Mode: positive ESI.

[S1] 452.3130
86.0974 : 164 <C5H12N+>
104.1078 : 570 <C5H14NO+>
124.9996 : 615 <C2H6O4P+>
166.0663 : 96
181.0288 : 195
184.0737 : 1000
185.0746 : 106
240.1020 : 248
311.2558 : 150
452.3138 : 944 <precursor>
Call: Tentatively the lipid LPC O-14:1 (C22H46NO6P, [M+H]+). Confidence 0.61. Retention 6.6 min.

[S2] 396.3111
81.0714 : 58
85.0296 : 868 <C4H5O2+>
86.0334 : 53
95.0873 : 59
109.0990 : 45
135.1178 : 44 <C10H15+>
144.1030 : 324 <C7H14NO2+>
147.1182 : 83 <C11H15+>
217.1973 : 83
396.3104 : 1000 <precursor>
Call: Tentative composition C23H42NO4+. This spectrum alone may not be enough to confirm it. Confidence 0.66. Retention 6.6 min.

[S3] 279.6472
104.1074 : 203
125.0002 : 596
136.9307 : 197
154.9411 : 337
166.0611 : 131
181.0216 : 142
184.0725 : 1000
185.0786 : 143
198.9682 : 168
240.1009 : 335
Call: Unknown. Retention 6.7 min.

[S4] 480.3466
104.1080 : 219 <C5H14NO+>
124.9996 : 127 <C2H6O4P+>
184.0735 : 333
306.2786 : 263
307.2836 : 60
337.2739 : 1000 <C21H37O3+>
338.2789 : 228
339.2867 : 93
478.3323 : 151
480.3463 : 69 <precursor>
Call: Tentatively the lipid LPE O-19:1 (C24H50NO6P, [M+H]+). Confidence 0.66. Retention 6.8 min.

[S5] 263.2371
81.0707 : 442 <C6H9+>
93.0716 : 427
95.0873 : 1000
105.0709 : 417 <C8H9+>
109.1017 : 735 <C8H13+>
119.0855 : 414 <C9H11+>
133.1018 : 587 <C10H13+>
147.1168 : 511 <C11H15+>
245.2269 : 436 <C18H29+ (loss of H2O)>
263.2361 : 405 <precursor>
Call: The ion is C18H31O+. Class: Fatty Acyls. Confidence 1.00. Retention 7.3 min.

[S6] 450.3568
81.0715 : 63
85.0295 : 273 <C4H5O2+>
95.0877 : 75
109.1025 : 88
123.1168 : 50 <C9H15+>
133.1026 : 57
144.1017 : 104 <C7H14NO2+>
280.3007 : 86 <C19H38N+>
391.2908 : 57
450.3578 : 1000 <precursor>
Call: Tentative composition C25H49NNaO4+. This ion alone may not settle the call. Confidence 0.68. Retention 7.4 min.

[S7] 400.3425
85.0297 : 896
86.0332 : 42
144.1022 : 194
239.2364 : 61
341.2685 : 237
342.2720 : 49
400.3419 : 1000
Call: The ion is C23H46NO4+. This scan alone may not settle the call. Retention 7.4 min.

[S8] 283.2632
83.0868 : 464
93.0710 : 562 <C7H9+>
95.0864 : 644 <C7H11+>
97.1023 : 613 <C7H13+>
107.0860 : 754 <C8H11+>
109.1017 : 473 <C8H13+>
121.1012 : 840 <C9H13+>
135.1170 : 1000 <C10H15+>
139.1120 : 406 <C9H15O+>
149.1330 : 711 <C11H17+>
Call: C18H35O2+; most likely C18H34O2 as [M+H]+. No structure assigned. Class: Fatty Acyls. Confidence 0.86. Retention 7.7 min.

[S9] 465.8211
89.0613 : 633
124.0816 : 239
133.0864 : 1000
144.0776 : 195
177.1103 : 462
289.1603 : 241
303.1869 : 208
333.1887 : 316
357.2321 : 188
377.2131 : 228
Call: Low-mass fragments fit 144.0776 C5H10N3O2+, 133.0864 C6H13O3+. Commonly read as 133.0864 (polyethylene glycol unit), though other structures fit. Retention 7.7 min.

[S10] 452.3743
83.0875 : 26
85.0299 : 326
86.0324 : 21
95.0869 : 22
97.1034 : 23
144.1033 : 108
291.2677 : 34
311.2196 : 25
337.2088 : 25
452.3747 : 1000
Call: The ion is C27H50NO4+. This scan alone may not settle the call. Retention 7.7 min.

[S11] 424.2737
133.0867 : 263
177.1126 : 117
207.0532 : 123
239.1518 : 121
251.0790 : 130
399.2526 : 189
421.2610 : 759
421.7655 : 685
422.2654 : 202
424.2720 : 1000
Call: Low-mass fragments fit 133.0867 C6H13O3+. Commonly read as 133.0867 (polyethylene glycol unit), though other structures fit. Retention 7.8 min.

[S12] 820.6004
89.0612 : 385
117.0921 : 126 <C6H13O2+>
133.0861 : 1000 <C6H13O3+>
169.1964 : 197 <C12H25+>
177.1132 : 606 <C8H17O4+>
213.2231 : 130
257.2471 : 200
803.5732 : 263 <C40H83O15+ (loss of NH3)>
804.5786 : 117
820.5980 : 893 <precursor>
Call: C40H86NO15+; most likely C40H82O15 as [M+NH4]+. No structure assigned. Class: Organooxygen compounds. Confidence 0.83. Retention 7.8 min.
Candidates for C40H82O15 [M+NH4]+, with the chance of each: CCCCCCCCCCCCOCCOCCOCCOCCOCCOCCOCCOCCOCCOCCOCCOCCOCCOCCO: 0.44; none of these: 0.56

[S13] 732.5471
89.0608 : 458 <C4H9O2+>
133.0861 : 1000 <C6H13O3+>
169.1946 : 167
177.1126 : 541 <C8H17O4+>
184.0736 : 179
221.1394 : 134 <C10H21O5+>
257.2473 : 217 <C16H33O2+>
301.2748 : 131 <C18H37O3+>
715.5218 : 300 <C36H75O13+ (loss of NH3)>
732.5467 : 602 <precursor>
Call: [M+NH4]+ of C36H74O13; a weak lead is CCCCCCCCCCCCOCCOCCOCCOCCOCCOCCOCCOCCOCCOCCOCCOCCO or something close to it. Class: Organooxygen compounds. Confidence 0.52. Retention 7.8 min.
Candidates for C36H74O13 [M+NH4]+, with the chance of each: CCCCCCCCCCCCOCCOCCOCCOCCOCCOCCOCCOCCOCCOCCOCCOCCO: 0.42; none of these: 0.58

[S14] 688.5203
89.0607 : 446 <C4H9O2+>
133.0862 : 1000 <C6H13O3+>
169.1954 : 189 <C12H25+>
177.1123 : 568 <C8H17O4+>
213.2207 : 126
221.1381 : 134 <C10H21O5+>
257.2473 : 191 <C16H33O2+>
301.2746 : 142 <C18H37O3+>
671.4932 : 324
688.5207 : 466 <precursor>
Call: C34H74NO12+; most likely C34H70O12 as [M+NH4]+. No structure assigned. Class: Organooxygen compounds. Confidence 0.87. Retention 7.8 min.
Candidates for C34H70O12 [M+NH4]+, with the chance of each: CCCCCCCCCCCCOCCOCCOCCOCCOCCOCCOCCOCCOCCOCCOCCO: 0.48; none of these: 0.52

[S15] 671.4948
89.0613 : 551
117.0927 : 97
133.0857 : 1000 <C6H13O3+>
169.1956 : 162 <C12H25+>
177.1131 : 467 <C8H17O4+>
605.4289 : 179 <C32H61O10+ (loss of C2H10O2)>
606.4329 : 86
622.3922 : 176
627.4689 : 165 <C32H67O11+ (loss of C2H4O)>
668.4309 : 115
Call: [M+H]+ of C34H70O12; a weak lead is CCCCCCCCCCCCOCCOCCOCCOCCOCCOCCOCCOCCOCCOCCOCCO or something close to it. Class: Organooxygen compounds. Confidence 0.50. Retention 7.8 min.
Candidates for C34H70O12 [M+H]+, with the chance of each: CCCCCCCCCCCCOCCOCCOCCOCCOCCOCCOCCOCCOCCOCCOCCO: 0.50; none of these: 0.50

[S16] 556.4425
85.1022 : 88 <C6H13+>
89.0609 : 573 <C4H9O2+>
133.0863 : 1000 <C6H13O3+>
169.1957 : 166 <C12H25+>
177.1126 : 436 <C8H17O4+>
257.2484 : 139 <C16H33O2+>
301.2741 : 86 <C18H37O3+>
371.2283 : 133 <C16H35O9+>
539.4166 : 235 <C28H59O9+ (loss of NH3)>
540.4188 : 91
Call: [M+NH4]+ of C28H58O9; a weak lead is Octaethylene glycol monododecyl ether, CCCCCCCCCCCCOCCOCCOCCOCCOCCOCCOCCOCCO or something close to it. Class: Organooxygen compounds. Confidence 0.56. Retention 7.8 min.
Candidates for C28H58O9 [M+NH4]+, with the chance of each: Octaethylene glycol monododecyl ether, CCCCCCCCCCCCOCCOCCOCCOCCOCCOCCOCCOCCO: 0.56; none of these: 0.44

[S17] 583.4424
87.0450 : 110 <C4H7O2+>
89.0610 : 742 <C4H9O2+>
133.0864 : 1000 <C6H13O3+>
169.1956 : 193 <C12H25+>
177.1113 : 438
213.2222 : 117 <C14H29O+>
257.2469 : 107
270.3171 : 205
539.4188 : 145
580.3690 : 111
Call: [M+H]+ of C30H62O10; a weak lead is Polidocanol, CCCCCCCCCCCCOCCOCCOCCOCCOCCOCCOCCOCCOCCO or something close to it. This ion alone may not settle the call. Confidence 0.58. Retention 7.9 min.

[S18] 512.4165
85.1017 : 98 <C6H13+>
89.0610 : 697
133.0860 : 1000 <C6H13O3+>
169.1949 : 136 <C12H25+>
177.1124 : 482 <C8H17O4+>
213.2216 : 104 <C14H29O+>
301.2731 : 93
327.2039 : 211
495.3912 : 259 <C26H55O8+ (loss of NH3)>
496.3979 : 96
Call: [M+NH4]+ of C26H54O8; a weak lead is Dodecylheptaglycol, CCCCCCCCCCCCOCCOCCOCCOCCOCCOCCOCCO or something close to it. Class: Organooxygen compounds. Confidence 0.68. Retention 7.9 min.
Candidates for C26H54O8 [M+NH4]+, with the chance of each: Dodecylheptaglycol, CCCCCCCCCCCCOCCOCCOCCOCCOCCOCCOCCO: 0.68; none of these: 0.32

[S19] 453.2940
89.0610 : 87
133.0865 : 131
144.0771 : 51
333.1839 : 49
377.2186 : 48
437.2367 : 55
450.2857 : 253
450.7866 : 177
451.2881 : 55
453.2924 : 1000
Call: Low-mass fragments fit 144.0771 C5H10N3O2+, 133.0865 C6H13O3+. Commonly read as 133.0865 (polyethylene glycol unit), though other structures fit. Retention 8.1 min.

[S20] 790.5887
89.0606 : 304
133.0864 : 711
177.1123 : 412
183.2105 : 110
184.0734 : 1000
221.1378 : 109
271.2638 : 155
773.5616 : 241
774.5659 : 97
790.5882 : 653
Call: Low-mass fragments fit 133.0864 C6H13O3+. Commonly read as 133.0864 (polyethylene glycol unit), though other structures fit. Retention 8.1 min.

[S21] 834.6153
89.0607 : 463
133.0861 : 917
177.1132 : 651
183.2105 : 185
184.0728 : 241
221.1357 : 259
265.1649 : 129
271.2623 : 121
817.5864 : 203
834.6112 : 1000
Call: Low-mass fragments fit 133.0861 C6H13O3+. Commonly read as 133.0861 (polyethylene glycol unit), though other structures fit. Retention 8.1 min.

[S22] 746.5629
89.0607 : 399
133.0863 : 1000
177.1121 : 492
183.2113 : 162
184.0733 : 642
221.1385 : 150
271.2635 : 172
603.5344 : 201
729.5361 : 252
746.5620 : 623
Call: Low-mass fragments fit 133.0863 C6H13O3+. Commonly read as 133.0863 (polyethylene glycol unit), though other structures fit. Retention 8.1 min.

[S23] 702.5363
89.0608 : 452 <C4H9O2+>
133.0861 : 1000 <C6H13O3+>
177.1126 : 549 <C8H17O4+>
183.2111 : 177 <C13H27+>
221.1388 : 134 <C10H21O5+>
271.2631 : 202 <C17H35O2+>
315.2897 : 122 <C19H39O3+>
685.5096 : 356
686.5134 : 122
702.5358 : 571 <precursor>
Call: [M+NH4]+ of C35H72O12; a weak lead is CCCCCCCCCCCCCOCCOCCOCCOCCOCCOCCOCCOCCOCCOCCOCCO or something close to it. Class: Organooxygen compounds. Confidence 0.52. Retention 8.1 min.
Candidates for C35H72O12 [M+NH4]+, with the chance of each: CCCCCCCCCCCCCOCCOCCOCCOCCOCCOCCOCCOCCOCCOCCOCCO: 0.41; CC(C)CCCCCCCCCCOCCOCCOCCOCCOCCOCCOCCOCCOCCOCCOCCO: 0.07; none of these: 0.52

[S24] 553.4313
85.1006 : 146 <C6H13+>
89.0608 : 729 <C4H9O2+>
133.0861 : 1000 <C6H13O3+>
134.0902 : 122
177.1113 : 487
183.2113 : 99 <C13H27+>
271.2658 : 98
296.1922 : 94
327.2012 : 99
509.4059 : 214 <C27H57O8+ (loss of C2H4O)>
Call: C29H61O9+; most likely C29H60O9 as [M+H]+. No structure assigned. Confidence 0.78. Retention 8.2 min.
Candidates for C29H60O9 [M+H]+, with the chance of each: CCCCCCCCCCCC(C)OCCOCCOCCOCCOCCOCCOCCOCCO: 0.14; CCCCCCCCCCCCCOCCOCCOCCOCCOCCOCCOCCOCCO: 0.11; none of these: 0.75

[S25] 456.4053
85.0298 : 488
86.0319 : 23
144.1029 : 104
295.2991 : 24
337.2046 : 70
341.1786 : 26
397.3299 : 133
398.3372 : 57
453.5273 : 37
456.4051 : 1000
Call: The ion is C27H54NO4+. This scan alone may not settle the call. Retention 8.7 min.

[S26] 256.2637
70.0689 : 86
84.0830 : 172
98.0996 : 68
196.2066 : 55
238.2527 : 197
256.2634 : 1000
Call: C16H34NO+; most likely C16H33NO as [M+H]+. No structure assigned. Retention 9.2 min.

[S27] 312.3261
88.0769 : 135 <C4H10NO+>
310.3061 : 16
312.3255 : 1000 <precursor>
Call: C20H42NO+; most likely C20H41NO as [M+H]+. No structure assigned. This scan alone may not settle the call. Confidence 0.92. Retention 9.4 min.
Candidates for C20H41NO [M+H]+, with the chance of each: N-hexadecylbutanamide, CCCCCCCCCCCCCCCCNC(=O)CCC: 0.14; N-hexadecyl-2-methylpropanamide, CCCCCCCCCCCCCCCCNC(=O)C(C)C: 0.05; 4-hexadecylmorpholine, CCCCCCCCCCCCCCCCN1CCOCC1: 0.04; none of these: 0.77

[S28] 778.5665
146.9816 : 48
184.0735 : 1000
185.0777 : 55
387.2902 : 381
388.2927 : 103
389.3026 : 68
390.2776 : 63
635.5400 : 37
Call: Tentative composition C45H79NO7P+. The selected precursor is its M+2 isotope peak. Confidence 0.78. Retention 9.6 min.

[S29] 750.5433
184.0731 : 1000
307.2988 : 141 <C19H40NaO+>
359.2584 : 926 <C23H35O3+>
360.2614 : 248
361.2737 : 483 <C23H37O3+>
362.2786 : 128
387.2901 : 313 <C25H39O3+>
392.2927 : 192
609.5256 : 189
611.5408 : 235 <C39H72NaO3+>
Call: Tentative composition C41H78NNaO7P+. Class: Glycerophospholipids. This ion alone may not settle the call. Confidence 0.85. Retention 10.0 min.

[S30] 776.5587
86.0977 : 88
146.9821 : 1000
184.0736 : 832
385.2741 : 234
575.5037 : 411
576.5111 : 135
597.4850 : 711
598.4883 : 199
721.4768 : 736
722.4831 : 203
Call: Tentative composition C45H79NO7P+. Retention 10.4 min.

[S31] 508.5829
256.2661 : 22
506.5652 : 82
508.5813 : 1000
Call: Tentative composition C35H74N+. This scan alone may not settle the call. Retention 11.6 min.

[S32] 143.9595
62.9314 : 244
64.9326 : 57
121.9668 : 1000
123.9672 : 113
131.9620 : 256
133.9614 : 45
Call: Likely inorganic or metal-containing ion. Confidence 0.80. Retention 12.0 min.

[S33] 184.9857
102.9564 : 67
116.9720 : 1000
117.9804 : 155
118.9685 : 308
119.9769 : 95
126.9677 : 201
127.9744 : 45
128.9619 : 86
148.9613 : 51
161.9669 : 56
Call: Likely inorganic or metal-containing ion. Confidence 0.80. Retention 12.2 min.

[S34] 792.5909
86.0962 : 42 <C5H12N+>
146.9810 : 80
184.0737 : 1000
185.0742 : 42
730.4893 : 78
733.5157 : 32
789.5248 : 80
789.5585 : 74
790.5276 : 48
792.5851 : 108 <precursor>
Call: Likely the lipid PC O-38:6 (C46H82NO7P, [M+H]+). Confidence 0.81. Retention 12.4 min.

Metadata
Source given for the study: food metagenome
Instrument: maXis
Extract: ethanol
Method: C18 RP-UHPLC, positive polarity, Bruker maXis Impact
Data set: GFOP - Food - Plate5 meat
Keywords: Global FoodOmics, food, metabolome, meat, raw, microbiome
